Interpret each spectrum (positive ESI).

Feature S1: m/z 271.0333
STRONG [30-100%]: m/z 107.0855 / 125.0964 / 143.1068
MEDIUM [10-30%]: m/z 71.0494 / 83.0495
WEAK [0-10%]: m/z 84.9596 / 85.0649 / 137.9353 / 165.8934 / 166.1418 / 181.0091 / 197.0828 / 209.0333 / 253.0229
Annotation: Candidate ion formulas, none certain: C12H16BrO2+ 0.23. tR 0.8 min.

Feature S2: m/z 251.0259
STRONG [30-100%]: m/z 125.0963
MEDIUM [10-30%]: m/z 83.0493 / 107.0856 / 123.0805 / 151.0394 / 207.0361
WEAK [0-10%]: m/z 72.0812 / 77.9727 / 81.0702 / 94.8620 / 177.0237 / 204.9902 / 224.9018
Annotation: Neutral losses: CO2 to 207.0361. tR 0.7 min.

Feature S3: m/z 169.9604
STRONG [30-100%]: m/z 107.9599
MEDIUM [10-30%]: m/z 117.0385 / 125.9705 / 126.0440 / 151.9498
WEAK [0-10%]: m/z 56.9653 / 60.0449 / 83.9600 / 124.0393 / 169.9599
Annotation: Likely inorganic or metal-containing ion. tR 0.7 min.

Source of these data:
Organism or sample type: Homo sapiens
Acquired on: Q Exactive
Material: skin swab
Study: Pharm vs Control Skin study
Keywords: Skin, Metabolomics, Drugs
